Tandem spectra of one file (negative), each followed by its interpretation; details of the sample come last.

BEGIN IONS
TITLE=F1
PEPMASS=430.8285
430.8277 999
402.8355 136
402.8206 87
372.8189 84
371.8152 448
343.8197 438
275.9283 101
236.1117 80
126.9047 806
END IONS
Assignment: Reads as inorganic or metal-containing ion. (p = 0.80). RT 4.9 min.

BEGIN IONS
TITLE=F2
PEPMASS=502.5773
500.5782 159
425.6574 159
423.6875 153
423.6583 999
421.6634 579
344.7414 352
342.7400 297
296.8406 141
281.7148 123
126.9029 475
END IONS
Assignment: Reads as inorganic or metal-containing ion. (p = 0.80). RT 5.4 min.

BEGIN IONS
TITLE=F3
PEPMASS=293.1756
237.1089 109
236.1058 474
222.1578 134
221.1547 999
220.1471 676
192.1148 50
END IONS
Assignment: [M-H]- of C17H26O4; a weak lead is CC(C)(C)C1=CC(O)(CCC(=O)O)C=C(C(C)(C)C)C1=O or something close to it. Class: Prenol lipids. (p = 0.51). RT 5.5 min.
Ranked candidates for C17H26O4 [M-H]-: CC(C)(C)C1=CC(O)(CCC(=O)O)C=C(C(C)(C)C)C1=O (44%); 2-(3,5-ditert-butyl-4-hydroxyphenoxy)propanoic acid, CC(Oc1cc(C(C)(C)C)c(O)c(C(C)(C)C)c1)C(=O)O (10%); none of these (46%)
Peak formulas, by exact mass: 236.1058 C13H16O4-•; 221.1547 C14H21O2- (C3H4O2 lost); 220.1471 C14H20O2-•

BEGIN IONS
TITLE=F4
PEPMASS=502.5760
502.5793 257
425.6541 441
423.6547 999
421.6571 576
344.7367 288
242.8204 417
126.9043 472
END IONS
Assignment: Reads as inorganic or metal-containing ion. (p = 0.80). RT 5.2 min.

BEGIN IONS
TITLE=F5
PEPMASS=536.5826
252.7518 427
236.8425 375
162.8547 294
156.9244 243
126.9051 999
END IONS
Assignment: Reads as inorganic or metal-containing ion. A better scan would help confirm this. (p = 0.76). RT 5.7 min.

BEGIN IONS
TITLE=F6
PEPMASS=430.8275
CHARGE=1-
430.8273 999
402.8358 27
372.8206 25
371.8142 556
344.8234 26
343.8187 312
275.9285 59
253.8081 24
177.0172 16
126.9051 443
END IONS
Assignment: Reads as inorganic or metal-containing ion. (p = 0.80). RT 4.9 min.

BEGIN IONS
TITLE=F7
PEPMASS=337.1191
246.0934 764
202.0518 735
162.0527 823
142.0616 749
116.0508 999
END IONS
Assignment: Ion C19H17N2O4-, likely [M-H]- of C19H18N2O4; structure open. (p = 0.71). RT 5.5 min.
Ranked candidates: N-(4-carboxybenzyl)tryptophan, O=C(O)c1ccc(CNC(Cc2c[nH]c3ccccc23)C(=O)O)cc1 as [M-H]- (28%); N-(2-carboxybenzyl)tryptophan, O=C(O)c1ccccc1CNC(Cc1c[nH]c2ccccc12)C(=O)O as [M-H]- (6%); O=C(O)C1Cc2c([nH]c3ccccc23)C(c2ccccc2)N1 as [M+HCOO]- (4%); none of these (62%)
Peak formulas, by exact mass: 246.0934 C17H12NO- (C2H5NO3 lost); 202.0518 C11H8NO3-; 116.0508 C8H6N-

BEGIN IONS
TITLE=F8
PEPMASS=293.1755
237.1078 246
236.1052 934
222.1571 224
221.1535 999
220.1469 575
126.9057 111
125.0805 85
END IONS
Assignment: Ion formula C17H25O4-; adduct and structure open. A better scan would help confirm this. RT 5.4 min.

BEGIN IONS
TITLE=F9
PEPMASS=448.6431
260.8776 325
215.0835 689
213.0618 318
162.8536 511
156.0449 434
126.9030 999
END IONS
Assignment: Reads as inorganic or metal-containing ion. A better scan would help confirm this. (p = 0.77). RT 5.4 min.

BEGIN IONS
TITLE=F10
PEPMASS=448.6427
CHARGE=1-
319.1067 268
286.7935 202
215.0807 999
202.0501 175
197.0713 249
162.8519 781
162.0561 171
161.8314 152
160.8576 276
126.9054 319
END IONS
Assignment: Reads as inorganic or metal-containing ion. A better scan would help confirm this. (p = 0.71). RT 5.4 min.

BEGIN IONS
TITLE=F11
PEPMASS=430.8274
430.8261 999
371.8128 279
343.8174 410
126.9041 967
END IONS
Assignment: Reads as inorganic or metal-containing ion. (p = 0.80). RT 4.8 min.

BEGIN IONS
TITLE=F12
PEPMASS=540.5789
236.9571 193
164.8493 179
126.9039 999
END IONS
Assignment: Reads as inorganic or metal-containing ion. A better scan would help confirm this. (p = 0.78). RT 5.7 min.

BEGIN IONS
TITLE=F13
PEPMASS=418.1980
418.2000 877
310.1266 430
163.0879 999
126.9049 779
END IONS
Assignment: Ion formula C22H24N7O2-; adduct and structure open. A better scan would help confirm this. RT 5.4 min.

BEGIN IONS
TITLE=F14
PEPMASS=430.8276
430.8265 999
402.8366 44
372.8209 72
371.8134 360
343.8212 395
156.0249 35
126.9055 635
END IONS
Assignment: Reads as inorganic or metal-containing ion. (p = 0.80). RT 4.9 min.

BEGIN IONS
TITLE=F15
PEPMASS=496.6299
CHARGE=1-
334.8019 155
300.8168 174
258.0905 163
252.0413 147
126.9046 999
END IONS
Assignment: Reads as inorganic or metal-containing ion. A better scan would help confirm this. (p = 0.78). RT 5.7 min.

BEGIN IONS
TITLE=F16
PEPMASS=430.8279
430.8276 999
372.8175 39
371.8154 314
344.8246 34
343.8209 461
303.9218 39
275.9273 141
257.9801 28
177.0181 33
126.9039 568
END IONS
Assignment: Reads as inorganic or metal-containing ion. (p = 0.80). RT 4.9 min.

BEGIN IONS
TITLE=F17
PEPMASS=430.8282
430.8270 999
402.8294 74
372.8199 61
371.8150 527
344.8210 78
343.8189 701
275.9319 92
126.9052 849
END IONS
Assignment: Reads as inorganic or metal-containing ion. (p = 0.80). RT 4.9 min.

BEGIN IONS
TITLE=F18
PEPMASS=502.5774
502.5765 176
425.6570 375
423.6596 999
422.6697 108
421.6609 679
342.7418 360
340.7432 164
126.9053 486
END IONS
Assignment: Reads as inorganic or metal-containing ion. (p = 0.80). RT 5.2 min.

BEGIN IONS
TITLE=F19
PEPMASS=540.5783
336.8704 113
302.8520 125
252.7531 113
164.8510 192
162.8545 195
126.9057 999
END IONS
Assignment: Reads as inorganic or metal-containing ion. A better scan would help confirm this. (p = 0.76). RT 5.7 min.

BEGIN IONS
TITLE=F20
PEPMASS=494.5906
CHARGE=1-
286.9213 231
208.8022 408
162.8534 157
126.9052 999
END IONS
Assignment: Reads as inorganic or metal-containing ion. A better scan would help confirm this. (p = 0.78). RT 5.6 min.

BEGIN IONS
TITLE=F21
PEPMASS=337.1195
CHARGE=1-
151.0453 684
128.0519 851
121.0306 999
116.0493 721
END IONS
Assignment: Ion formula C19H17N2O4-; adduct and structure open. A better scan would help confirm this. RT 5.6 min.

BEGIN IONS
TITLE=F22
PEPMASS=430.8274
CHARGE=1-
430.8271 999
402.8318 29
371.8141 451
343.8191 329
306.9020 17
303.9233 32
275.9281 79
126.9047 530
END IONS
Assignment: Reads as inorganic or metal-containing ion. (p = 0.80). RT 5.0 min.

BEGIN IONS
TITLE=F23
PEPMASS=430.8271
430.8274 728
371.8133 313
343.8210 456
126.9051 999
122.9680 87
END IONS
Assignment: Reads as inorganic or metal-containing ion. (p = 0.80). RT 4.8 min.

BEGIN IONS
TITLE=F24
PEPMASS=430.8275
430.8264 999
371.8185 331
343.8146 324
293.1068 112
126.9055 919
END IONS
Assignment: Reads as inorganic or metal-containing ion. (p = 0.80). RT 4.8 min.

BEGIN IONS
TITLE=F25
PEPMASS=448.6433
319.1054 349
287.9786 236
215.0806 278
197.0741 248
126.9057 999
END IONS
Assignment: Reads as inorganic or metal-containing ion. A better scan would help confirm this. (p = 0.78). RT 5.3 min.

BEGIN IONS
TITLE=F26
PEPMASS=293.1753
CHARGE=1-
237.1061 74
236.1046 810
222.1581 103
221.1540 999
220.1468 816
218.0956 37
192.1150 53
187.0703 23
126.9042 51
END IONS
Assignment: [M-H]- of C17H26O4; a weak lead is CC(C)(C)C1=CC(O)(CCC(=O)O)C=C(C(C)(C)C)C1=O or something close to it. Class: Prenol lipids. (p = 0.51). RT 5.5 min.
Ranked candidates for C17H26O4 [M-H]-: CC(C)(C)C1=CC(O)(CCC(=O)O)C=C(C(C)(C)C)C1=O (44%); 2-(3,5-ditert-butyl-4-hydroxyphenoxy)propanoic acid, CC(Oc1cc(C(C)(C)C)c(O)c(C(C)(C)C)c1)C(=O)O (10%); none of these (46%)
Peak formulas, by exact mass: 236.1046 C13H16O4-•; 221.1540 C14H21O2- (C3H4O2 lost); 220.1468 C14H20O2-•

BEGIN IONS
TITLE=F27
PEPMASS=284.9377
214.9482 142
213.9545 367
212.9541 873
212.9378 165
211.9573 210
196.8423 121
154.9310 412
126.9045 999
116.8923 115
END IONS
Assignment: Reads as inorganic or metal-containing ion. (p = 0.80) The spectrum may be mixed. RT 4.8 min.

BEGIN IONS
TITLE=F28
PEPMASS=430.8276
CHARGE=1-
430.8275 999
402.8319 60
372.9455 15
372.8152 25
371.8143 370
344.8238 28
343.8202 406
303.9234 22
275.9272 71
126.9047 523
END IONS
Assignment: Reads as inorganic or metal-containing ion. (p = 0.80). RT 5.0 min.

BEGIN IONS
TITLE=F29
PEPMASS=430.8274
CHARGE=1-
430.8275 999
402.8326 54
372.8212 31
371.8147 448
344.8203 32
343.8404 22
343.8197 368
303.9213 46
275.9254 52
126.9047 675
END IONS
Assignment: Reads as inorganic or metal-containing ion. (p = 0.80). RT 5.0 min.

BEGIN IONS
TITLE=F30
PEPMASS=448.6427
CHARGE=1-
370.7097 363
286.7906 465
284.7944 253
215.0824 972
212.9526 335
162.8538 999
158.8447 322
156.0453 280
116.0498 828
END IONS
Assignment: Reads as inorganic or metal-containing ion. A better scan would help confirm this. (p = 0.77). RT 5.4 min.

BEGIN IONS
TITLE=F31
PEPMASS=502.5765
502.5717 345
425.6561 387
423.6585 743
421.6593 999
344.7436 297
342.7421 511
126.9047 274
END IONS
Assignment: Reads as inorganic or metal-containing ion. (p = 0.80). RT 5.2 min.

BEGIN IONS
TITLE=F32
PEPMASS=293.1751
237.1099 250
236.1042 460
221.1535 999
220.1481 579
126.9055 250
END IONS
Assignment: Ion formula C17H25O4-; adduct and structure open. A better scan would help confirm this. RT 5.4 min.

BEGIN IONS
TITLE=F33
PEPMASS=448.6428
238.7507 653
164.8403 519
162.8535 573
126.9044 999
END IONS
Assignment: Reads as inorganic or metal-containing ion. A better scan would help confirm this. (p = 0.77). RT 5.2 min.

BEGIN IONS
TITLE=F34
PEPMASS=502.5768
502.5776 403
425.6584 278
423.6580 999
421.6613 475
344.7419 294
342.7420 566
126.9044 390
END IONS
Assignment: Reads as inorganic or metal-containing ion. (p = 0.80). RT 5.3 min.

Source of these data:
Species: Asparagopsis taxiformis
Instrument: Bruker timsTOF
Material: gametophyte thalli
Time: Summer
Sampling year: 2021
Extract: crude extract
This injection: fractiontype: Crude
Project: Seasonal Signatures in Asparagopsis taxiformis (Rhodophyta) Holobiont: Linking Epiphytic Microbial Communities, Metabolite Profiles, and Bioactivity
